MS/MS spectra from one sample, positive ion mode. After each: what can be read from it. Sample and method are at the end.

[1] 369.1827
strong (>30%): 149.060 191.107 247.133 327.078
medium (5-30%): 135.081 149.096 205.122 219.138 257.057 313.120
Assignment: Precursor loses C4H8 to 313.120. By mass alone: 135.081 C9H11O+. No confident formula. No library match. tR 10.6 min.

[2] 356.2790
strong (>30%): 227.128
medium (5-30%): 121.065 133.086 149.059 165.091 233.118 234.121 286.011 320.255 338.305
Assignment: Likely formula C20H34O4 ([M+NH4]+, ion C20H38NO4+). This scan alone may not settle the call. Confidence 0.76. tR 10.6 min.
Peak assignments: m/z 121.065 C8H9O+; m/z 149.059 C9H9O2+; m/z 165.091 C10H13O2+; m/z 227.128 C12H19O4+
Chance of each structure for C20H34O4 [M+NH4]+: CC(C)(C)CC(C)(C)c1ccc(OCCOCCOCCO)cc1, p=33%; 2-[2-(2-octoxyethoxy)ethoxy]ethoxybenzene, CCCCCCCCOCCOCCOCCOc1ccccc1, p=3%; other, p=64%

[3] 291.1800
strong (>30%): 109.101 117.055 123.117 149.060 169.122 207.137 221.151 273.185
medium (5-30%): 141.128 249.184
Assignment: By mass alone: 141.128 C9H17O+, 123.117 C9H15+, 117.055 C5H9O3+, 109.101 C8H13+. No confident formula. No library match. tR 10.7 min.

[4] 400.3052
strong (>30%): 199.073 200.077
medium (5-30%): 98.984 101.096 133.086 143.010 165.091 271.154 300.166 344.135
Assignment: Ion formula C22H42NO5+; adduct and structure open. This scan alone may not settle the call. Much of the strong signal is not assigned to this ion. tR 10.7 min.

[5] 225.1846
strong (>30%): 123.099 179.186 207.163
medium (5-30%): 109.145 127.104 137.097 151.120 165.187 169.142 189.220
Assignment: Ion formula C14H25O2+; adduct and structure open. This scan alone may not settle the call. Much of the strong signal is not assigned to this ion. tR 10.8 min.

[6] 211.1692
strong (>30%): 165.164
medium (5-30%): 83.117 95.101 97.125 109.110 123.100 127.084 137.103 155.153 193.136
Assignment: Tentative composition C13H23O2+. Much of the strong signal is not assigned to this ion. tR 10.9 min.

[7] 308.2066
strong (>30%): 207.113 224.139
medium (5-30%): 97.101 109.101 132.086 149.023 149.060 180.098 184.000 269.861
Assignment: By mass alone: 97.101 C7H13+. No confident formula. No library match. tR 10.9 min.

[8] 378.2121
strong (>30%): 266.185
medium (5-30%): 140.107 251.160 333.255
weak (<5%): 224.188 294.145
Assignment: By mass alone: 140.107 C8H14NO+. No confident formula. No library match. tR 11.0 min.

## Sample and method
Source: Homo sapiens
MS platform: LTQ Orbitrap Velos
Study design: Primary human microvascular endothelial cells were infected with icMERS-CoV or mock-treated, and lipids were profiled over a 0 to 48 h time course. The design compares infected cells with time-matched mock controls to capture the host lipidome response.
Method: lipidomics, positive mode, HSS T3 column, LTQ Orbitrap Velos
Extract: MPLEx chloroform phase (lipids)
Treatment: mock infection
Time: 48 h
Material: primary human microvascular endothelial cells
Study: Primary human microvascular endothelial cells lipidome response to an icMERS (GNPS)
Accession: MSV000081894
